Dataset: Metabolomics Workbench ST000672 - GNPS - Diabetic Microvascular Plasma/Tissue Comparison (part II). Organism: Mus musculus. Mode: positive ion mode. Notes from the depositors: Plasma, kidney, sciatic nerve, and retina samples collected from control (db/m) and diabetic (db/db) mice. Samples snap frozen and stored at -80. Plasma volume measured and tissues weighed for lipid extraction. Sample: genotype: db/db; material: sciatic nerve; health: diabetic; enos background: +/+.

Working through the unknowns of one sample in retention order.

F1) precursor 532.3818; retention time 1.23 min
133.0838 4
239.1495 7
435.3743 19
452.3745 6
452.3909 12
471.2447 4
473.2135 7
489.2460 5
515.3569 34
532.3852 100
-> Mass differences fit NH3 to 515.3569. Ion formula C28H54NO8+; adduct and structure open. A better scan would help confirm this.

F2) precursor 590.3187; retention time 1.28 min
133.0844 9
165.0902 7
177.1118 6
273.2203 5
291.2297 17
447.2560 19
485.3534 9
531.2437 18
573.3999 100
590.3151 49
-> Ion formula probably C30H50NNaO7P+. A better scan would help confirm this.

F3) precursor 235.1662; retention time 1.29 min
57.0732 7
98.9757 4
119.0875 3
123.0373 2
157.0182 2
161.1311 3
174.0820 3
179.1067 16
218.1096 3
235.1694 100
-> Ion C15H23O2+, likely [M+H]+ of C15H22O2; structure open.

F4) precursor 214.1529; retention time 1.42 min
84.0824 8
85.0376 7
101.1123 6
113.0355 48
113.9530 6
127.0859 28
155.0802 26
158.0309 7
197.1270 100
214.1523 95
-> Mass differences fit NH3 to 197.1270, C3H9N to 155.0802. Formula candidates: C10H20N3O2+ (score 0.30, explains 27%); C8H21N3NaO2+ (score 0.12, explains 55%). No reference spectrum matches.

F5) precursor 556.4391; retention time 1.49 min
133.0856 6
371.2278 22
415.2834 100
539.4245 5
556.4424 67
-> Ion formula probably C28H62NO9+. A better scan would help confirm this.

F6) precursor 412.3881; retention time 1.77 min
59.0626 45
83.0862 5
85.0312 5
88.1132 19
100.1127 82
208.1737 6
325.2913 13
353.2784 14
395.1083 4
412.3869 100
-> Fragments with one fitting formula: 100.1127 C6H14N+, 88.1132 C5H14N+, 83.0862 C6H11+. No formula scored well. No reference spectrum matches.

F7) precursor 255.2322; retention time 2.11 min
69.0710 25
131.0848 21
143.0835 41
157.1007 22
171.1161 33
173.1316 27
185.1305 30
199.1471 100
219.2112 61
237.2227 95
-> Mass differences fit H2O to 237.2227, 2 H2O to 219.2112. Assigned ions: 237.2227 C16H29O+, 219.2112 C16H27+, 69.0710 C5H9+. Ion formula probably C16H31O2+.

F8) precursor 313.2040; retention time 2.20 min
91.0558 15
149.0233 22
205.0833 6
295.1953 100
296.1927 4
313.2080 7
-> Mass differences fit H2O to 295.1953. Formula candidates: C16H30N2O2P+ (score 0.27, explains 35%). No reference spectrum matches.

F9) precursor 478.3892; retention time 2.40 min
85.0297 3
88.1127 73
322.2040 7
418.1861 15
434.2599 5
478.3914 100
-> Ion formula C29H52NO4+; adduct and structure open. A better scan would help confirm this. Estimated probability 0.95.

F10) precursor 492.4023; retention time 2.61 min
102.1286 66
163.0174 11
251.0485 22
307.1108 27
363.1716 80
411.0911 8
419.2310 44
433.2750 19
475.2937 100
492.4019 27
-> Fragments with one fitting formula: 102.1286 C6H16N+. No formula scored well. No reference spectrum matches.

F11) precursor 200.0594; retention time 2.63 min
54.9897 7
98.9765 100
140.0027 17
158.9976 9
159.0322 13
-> Likely calcium adduct ion: CaC7H14NO3+. Estimated probability 0.58.

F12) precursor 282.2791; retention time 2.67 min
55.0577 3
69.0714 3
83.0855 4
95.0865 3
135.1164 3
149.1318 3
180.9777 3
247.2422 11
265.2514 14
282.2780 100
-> Mass differences fit H2O + NH3 to 247.2422. Assigned ions: 265.2514 C18H33O+, 247.2422 C18H31+, 149.1318 C11H17+, 135.1164 C10H15+, 95.0865 C7H11+, 83.0855 C6H11+. Ion C18H36NO+, likely [M+H]+ of C18H35NO; structure open. Class: Fatty Acyls. Estimated probability 0.88.

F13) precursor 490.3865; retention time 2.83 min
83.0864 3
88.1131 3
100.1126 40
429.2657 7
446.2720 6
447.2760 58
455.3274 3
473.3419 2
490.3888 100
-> Ion formula probably C30H52NO4+. A better scan would help confirm this.

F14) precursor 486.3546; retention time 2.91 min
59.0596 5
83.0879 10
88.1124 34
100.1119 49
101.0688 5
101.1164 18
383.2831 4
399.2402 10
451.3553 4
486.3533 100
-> Ion formula probably C28H49NNaO4+. This ion alone may not settle the call. Estimated probability 0.67.

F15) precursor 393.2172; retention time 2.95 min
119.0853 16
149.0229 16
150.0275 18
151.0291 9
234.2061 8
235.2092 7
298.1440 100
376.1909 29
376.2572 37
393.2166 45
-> Mass differences fit NH3 to 376.1909. Fragments with one fitting formula: 119.0853 C9H11+. No formula scored well. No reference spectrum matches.

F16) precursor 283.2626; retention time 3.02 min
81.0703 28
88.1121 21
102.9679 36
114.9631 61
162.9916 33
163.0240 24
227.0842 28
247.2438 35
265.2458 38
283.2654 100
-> Mass differences fit 2 H2O to 247.2438. Ion formula probably C18H35O2+.

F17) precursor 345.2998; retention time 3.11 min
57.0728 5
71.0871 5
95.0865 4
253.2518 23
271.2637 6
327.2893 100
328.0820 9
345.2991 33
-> Mass differences fit H2O to 327.2893. Peaks explained: 327.2893 C20H39O3+, 271.2637 C17H35O2+, 253.2518 C17H33O+, 95.0865 C7H11+. Tentatively the lipid MG 17:0 (C20H40O4, [M+H]+). Estimated probability 0.62.

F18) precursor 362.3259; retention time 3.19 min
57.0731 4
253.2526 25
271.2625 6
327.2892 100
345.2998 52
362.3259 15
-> Mass differences fit NH3 to 345.2998, H2O + NH3 to 327.2892. Assigned ions: 345.2998 C20H41O4+, 327.2892 C20H39O3+, 253.2526 C17H33O+. Likely the lipid MG 17:0 (C20H40O4, [M+NH4]+). Estimated probability 0.83.

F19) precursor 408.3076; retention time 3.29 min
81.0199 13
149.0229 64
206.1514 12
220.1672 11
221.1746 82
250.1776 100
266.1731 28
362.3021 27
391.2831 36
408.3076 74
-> Mass differences fit NH3 to 391.2831, CH2O2 to 362.3021. Ion C24H42NO4+, likely [M+NH4]+ of C24H38O4; structure open. A better scan would help confirm this. Estimated probability 0.80.
Ranked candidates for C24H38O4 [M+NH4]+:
  Bis(2-ethylhexyl) terephthalate, CCCCC(CC)COC(=O)c1ccc(C(=O)OCC(CC)CCCC)cc1 (0.30)
  bis(2-ethylhexyl) benzene-1,3-dicarboxylate, CCCCC(CC)COC(=O)c1cccc(C(=O)OCC(CC)CCCC)c1 (0.07)
  dioctyl benzene-1,4-dicarboxylate, CCCCCCCCOC(=O)c1ccc(C(=O)OCCCCCCCC)cc1 (0.05)
  bis(6-methylheptyl) benzene-1,3-dicarboxylate, CC(C)CCCCCOC(=O)c1cccc(C(=O)OCCCCCC(C)C)c1 (0.03)
  dioctyl benzene-1,3-dicarboxylate, CCCCCCCCOC(=O)c1cccc(C(=O)OCCCCCCCC)c1 (0.03)
  not listed (0.52)

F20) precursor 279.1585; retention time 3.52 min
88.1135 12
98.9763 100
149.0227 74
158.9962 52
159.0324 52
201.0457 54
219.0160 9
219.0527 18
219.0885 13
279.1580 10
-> Likely calcium adduct ion: CaC10H27N2O4+. Estimated probability 0.73.

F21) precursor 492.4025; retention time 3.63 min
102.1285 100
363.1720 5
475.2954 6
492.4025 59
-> Ion formula probably C30H54NO4+. A better scan would help confirm this. Estimated probability 0.77.

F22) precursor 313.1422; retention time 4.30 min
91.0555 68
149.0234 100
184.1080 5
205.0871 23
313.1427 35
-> [M+H]+ of C19H20O4; probably Benzyl butyl phthalate, CCCCOC(=O)c1ccccc1C(=O)OCc1ccccc1 or a near isomer. Class: Benzene and substituted derivatives. A better scan would help confirm this. Estimated probability 0.85.
Ranked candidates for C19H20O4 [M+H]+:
  Benzyl butyl phthalate, CCCCOC(=O)c1ccccc1C(=O)OCc1ccccc1 (0.85)
  not listed (0.15)

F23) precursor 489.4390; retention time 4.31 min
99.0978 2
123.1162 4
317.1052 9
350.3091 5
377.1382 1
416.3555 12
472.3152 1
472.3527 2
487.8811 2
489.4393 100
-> Ion formula probably C31H57N2O2+. A better scan would help confirm this.

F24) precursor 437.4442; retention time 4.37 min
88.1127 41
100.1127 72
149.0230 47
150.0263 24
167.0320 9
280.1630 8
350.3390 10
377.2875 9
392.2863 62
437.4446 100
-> Assigned ions: 100.1127 C6H14N+, 88.1127 C5H14N+. Ion C28H57N2O+, likely [M+H]+ of C28H56N2O; structure open.

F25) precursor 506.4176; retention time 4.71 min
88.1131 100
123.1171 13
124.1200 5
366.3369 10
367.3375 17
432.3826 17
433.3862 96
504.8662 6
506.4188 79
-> Fragments with one fitting formula: 123.1171 C9H15+, 88.1131 C5H14N+. No formula scored well. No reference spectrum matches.

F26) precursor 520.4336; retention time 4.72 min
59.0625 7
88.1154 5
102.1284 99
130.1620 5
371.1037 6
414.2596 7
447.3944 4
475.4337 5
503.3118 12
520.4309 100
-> Fragments with one fitting formula: 102.1284 C6H16N+. Formula candidates: C32H58NO4+ (score 0.25, explains 35%). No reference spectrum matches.

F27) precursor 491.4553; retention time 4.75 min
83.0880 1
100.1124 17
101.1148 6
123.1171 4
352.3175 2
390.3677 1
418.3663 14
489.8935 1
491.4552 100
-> Fragments: 418.3663 C27H48NO2+, 123.1171 C9H15+, 100.1124 C6H14N+. [M+H]+ of C31H58N2O2; a weak lead is CCCCCCCCCCCCCCCCCCC1CC(=O)N(C2CC(C)(C)NC(C)(C)C2)C1=O or something close to it. Estimated probability 0.70.
Ranked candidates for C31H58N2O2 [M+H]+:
  CCCCCCCCCCCCCCCCCCC1CC(=O)N(C2CC(C)(C)NC(C)(C)C2)C1=O (0.70)
  not listed (0.30)

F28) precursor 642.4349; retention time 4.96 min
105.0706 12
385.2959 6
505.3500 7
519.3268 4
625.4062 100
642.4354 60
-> Assigned ions: 625.4062 C38H57O7+, 105.0706 C8H9+. Ion formula probably C38H60NO7+. Estimated probability 0.51.
Ranked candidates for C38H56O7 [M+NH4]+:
  CCCCCCCCCCCCCCCC(=O)OCC(O)C1OC(c2ccc(C)cc2)OC2COC(c3ccc(C)cc3)OC21 (in silico) (0.10)
  not listed (0.90)

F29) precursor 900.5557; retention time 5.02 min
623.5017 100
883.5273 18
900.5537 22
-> Ion C47H83NO13P+, likely [M+NH4]+ of C47H79O13P; structure open. Estimated probability 0.90.

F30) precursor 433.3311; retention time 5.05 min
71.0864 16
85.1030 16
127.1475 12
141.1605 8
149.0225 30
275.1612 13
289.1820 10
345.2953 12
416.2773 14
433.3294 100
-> Ion formula C27H45O4+; adduct and structure open. A better scan would help confirm this.

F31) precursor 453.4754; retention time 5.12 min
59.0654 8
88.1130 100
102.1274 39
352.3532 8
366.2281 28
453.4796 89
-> Ion formula probably C29H61N2O+. A better scan would help confirm this. Estimated probability 0.69.

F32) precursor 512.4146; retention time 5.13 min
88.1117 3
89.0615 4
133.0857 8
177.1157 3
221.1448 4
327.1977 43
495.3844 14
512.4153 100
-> Ion formula probably C26H58NO8+. A better scan would help confirm this.

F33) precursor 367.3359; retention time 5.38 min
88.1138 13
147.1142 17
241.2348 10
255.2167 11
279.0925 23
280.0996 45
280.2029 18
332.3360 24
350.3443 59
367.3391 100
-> Ion formula probably C27H43+. A better scan would help confirm this.

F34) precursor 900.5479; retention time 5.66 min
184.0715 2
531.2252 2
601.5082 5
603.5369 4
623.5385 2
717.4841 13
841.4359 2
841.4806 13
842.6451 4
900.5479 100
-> Mass differences fit C3H9N to 841.4806. Assigned ions: 841.4806 C49H71NaO8P+, 603.5369 C39H71O4+. Tentatively the lipid PC 44:12 (C52H80NO8P, [M+Na]+). Estimated probability 0.66.
